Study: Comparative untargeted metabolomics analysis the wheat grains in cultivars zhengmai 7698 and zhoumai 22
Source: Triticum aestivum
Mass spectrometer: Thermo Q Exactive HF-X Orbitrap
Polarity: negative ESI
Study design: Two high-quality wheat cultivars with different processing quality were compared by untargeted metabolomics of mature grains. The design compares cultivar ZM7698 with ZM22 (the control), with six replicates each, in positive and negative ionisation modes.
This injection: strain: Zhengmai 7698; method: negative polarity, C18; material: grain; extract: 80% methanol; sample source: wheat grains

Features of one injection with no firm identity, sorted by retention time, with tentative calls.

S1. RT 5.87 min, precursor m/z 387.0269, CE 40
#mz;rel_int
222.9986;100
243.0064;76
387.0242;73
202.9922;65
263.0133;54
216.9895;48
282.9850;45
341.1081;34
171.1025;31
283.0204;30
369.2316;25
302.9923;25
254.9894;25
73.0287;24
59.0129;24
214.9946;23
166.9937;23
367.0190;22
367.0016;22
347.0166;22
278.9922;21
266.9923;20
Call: Likely metal adduct ion. (p = 0.56) The spectrum may be mixed.

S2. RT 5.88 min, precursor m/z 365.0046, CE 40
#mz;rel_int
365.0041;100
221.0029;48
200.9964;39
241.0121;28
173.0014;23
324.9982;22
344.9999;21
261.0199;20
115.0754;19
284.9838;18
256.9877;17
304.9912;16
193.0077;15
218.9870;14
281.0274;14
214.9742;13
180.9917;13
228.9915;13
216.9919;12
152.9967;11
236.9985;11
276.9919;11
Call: Likely metal adduct ion. (p = 0.58) The spectrum may be mixed.

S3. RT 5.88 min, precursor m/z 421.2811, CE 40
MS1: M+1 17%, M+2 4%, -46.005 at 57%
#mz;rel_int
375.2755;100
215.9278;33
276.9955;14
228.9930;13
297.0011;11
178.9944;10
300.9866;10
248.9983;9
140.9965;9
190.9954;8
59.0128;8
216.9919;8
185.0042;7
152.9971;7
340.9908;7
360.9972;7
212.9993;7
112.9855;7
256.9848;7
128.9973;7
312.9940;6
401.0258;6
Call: Best ion formula, uncertain: C21H41O8-. This ion alone may not settle the call.

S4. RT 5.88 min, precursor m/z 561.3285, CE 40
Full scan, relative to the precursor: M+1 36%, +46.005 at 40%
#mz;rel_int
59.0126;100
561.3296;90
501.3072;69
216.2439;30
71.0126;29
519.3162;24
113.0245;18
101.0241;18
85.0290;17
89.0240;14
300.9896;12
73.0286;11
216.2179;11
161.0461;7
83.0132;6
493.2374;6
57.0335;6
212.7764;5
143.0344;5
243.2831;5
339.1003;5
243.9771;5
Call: No confident match or formula.

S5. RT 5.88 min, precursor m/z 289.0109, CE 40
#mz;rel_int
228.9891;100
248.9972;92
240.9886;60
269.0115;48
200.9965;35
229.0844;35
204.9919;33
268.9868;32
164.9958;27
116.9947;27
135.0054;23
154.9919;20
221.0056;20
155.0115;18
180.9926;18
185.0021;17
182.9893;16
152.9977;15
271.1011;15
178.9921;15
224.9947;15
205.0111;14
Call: Mass differences fit C2H4O2 to 228.9891. The spectrum may be mixed.

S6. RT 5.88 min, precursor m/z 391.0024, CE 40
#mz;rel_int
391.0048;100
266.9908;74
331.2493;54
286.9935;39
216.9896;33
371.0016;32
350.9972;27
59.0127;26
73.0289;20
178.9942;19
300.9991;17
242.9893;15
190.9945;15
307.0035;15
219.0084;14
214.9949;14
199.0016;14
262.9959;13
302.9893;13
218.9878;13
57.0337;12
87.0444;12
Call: Not annotated. The spectrum may be mixed.

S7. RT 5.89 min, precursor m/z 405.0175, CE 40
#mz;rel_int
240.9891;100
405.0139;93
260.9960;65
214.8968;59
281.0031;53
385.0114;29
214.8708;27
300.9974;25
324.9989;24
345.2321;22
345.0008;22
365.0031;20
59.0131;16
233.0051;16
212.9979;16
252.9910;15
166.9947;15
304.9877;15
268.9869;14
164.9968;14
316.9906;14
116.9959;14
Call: Unknown. The spectrum may be mixed.

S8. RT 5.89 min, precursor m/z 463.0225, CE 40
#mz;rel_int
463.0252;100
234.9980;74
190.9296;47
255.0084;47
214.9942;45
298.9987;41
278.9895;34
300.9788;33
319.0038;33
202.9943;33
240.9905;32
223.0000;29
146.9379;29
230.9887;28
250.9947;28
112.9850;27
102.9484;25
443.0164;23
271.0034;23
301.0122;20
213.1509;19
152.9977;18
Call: No annotation. The spectrum may be mixed.

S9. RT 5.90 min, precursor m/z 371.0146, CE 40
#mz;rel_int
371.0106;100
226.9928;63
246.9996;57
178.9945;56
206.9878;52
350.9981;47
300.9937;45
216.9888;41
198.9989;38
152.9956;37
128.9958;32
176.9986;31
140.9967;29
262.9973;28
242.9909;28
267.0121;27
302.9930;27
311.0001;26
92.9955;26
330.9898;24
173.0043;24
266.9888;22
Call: Unknown. The spectrum may be mixed.

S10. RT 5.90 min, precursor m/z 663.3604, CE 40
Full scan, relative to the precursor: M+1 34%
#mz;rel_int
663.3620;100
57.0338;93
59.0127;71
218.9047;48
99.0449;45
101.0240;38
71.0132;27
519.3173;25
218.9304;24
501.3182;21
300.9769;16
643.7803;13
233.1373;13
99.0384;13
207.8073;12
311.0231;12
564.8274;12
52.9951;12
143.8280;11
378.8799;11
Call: Unassigned.

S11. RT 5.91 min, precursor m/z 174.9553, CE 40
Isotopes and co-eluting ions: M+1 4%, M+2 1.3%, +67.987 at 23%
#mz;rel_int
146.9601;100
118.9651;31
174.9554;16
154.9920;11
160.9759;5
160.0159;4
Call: Likely inorganic or metal-containing ion. (p = 0.80)

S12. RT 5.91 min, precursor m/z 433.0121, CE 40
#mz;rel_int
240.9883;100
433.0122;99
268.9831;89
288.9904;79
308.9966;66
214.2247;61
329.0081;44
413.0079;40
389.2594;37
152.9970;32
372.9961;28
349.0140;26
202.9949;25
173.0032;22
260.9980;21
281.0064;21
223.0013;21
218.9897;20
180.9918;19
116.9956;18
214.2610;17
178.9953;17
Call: Unknown. The spectrum may be mixed.

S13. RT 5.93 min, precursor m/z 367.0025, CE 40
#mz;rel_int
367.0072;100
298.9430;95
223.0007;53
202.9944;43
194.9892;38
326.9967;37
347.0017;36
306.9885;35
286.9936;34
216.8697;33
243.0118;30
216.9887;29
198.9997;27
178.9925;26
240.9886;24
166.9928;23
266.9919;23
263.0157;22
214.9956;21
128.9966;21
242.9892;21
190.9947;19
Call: Likely metal adduct ion. (p = 0.60) The spectrum may be mixed.

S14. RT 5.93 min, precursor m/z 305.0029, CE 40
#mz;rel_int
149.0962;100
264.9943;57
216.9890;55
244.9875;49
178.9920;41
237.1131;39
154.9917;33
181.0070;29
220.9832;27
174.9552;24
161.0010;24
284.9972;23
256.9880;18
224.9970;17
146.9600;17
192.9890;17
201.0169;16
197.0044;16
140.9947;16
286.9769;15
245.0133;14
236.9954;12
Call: Likely metal adduct ion. (p = 0.66) The spectrum may be mixed.

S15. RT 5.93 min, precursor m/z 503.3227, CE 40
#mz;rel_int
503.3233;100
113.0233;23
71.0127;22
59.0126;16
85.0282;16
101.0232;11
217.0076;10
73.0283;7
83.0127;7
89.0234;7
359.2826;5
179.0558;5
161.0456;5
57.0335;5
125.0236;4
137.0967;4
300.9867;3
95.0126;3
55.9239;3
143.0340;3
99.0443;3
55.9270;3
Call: Not annotated. The spectrum may be mixed.

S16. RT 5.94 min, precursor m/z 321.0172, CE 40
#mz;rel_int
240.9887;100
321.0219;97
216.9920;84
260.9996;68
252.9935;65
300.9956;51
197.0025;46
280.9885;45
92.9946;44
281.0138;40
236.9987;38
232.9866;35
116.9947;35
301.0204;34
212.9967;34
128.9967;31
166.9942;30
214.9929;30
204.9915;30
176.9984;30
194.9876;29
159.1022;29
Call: No confident match or formula. The spectrum may be mixed.

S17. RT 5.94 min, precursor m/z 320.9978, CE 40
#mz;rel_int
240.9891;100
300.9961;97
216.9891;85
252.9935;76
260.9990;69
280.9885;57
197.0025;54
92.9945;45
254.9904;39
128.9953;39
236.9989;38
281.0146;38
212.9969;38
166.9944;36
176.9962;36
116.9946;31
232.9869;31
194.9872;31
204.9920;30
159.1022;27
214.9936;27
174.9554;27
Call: Likely metal adduct ion. (p = 0.78) The spectrum may be mixed.

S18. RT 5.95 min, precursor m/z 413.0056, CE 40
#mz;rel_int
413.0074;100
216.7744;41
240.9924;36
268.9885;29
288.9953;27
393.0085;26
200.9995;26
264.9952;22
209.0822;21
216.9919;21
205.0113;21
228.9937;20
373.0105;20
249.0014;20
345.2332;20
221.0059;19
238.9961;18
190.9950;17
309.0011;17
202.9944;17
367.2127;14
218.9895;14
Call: Likely metal adduct ion. (p = 0.52) The spectrum may be mixed.

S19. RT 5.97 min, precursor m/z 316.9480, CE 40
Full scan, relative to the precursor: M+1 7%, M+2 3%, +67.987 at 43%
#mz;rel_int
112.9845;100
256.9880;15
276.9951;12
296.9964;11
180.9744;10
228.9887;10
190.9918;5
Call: Likely salt cluster ion: C5HO6F6Na2-. (p = 0.86)

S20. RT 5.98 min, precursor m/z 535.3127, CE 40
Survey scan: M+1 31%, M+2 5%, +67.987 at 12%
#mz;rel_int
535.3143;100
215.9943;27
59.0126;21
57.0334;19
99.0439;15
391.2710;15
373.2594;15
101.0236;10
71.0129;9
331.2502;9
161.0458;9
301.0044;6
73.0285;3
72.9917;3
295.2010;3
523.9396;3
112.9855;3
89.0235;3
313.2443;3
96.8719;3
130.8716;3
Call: Not annotated.

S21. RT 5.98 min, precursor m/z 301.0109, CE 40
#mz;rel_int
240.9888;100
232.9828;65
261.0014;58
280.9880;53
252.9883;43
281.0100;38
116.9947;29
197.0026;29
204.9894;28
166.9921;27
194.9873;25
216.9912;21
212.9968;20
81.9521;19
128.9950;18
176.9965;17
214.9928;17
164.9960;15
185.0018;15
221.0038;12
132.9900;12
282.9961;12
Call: Mass differences fit C2H4O2 to 240.9888. The spectrum may be mixed.

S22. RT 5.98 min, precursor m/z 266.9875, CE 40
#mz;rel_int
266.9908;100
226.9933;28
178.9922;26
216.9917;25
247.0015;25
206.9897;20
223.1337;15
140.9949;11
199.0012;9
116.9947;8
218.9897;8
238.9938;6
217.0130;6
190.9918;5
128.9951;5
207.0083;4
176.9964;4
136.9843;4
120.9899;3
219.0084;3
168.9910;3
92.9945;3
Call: Not annotated. The spectrum may be mixed.
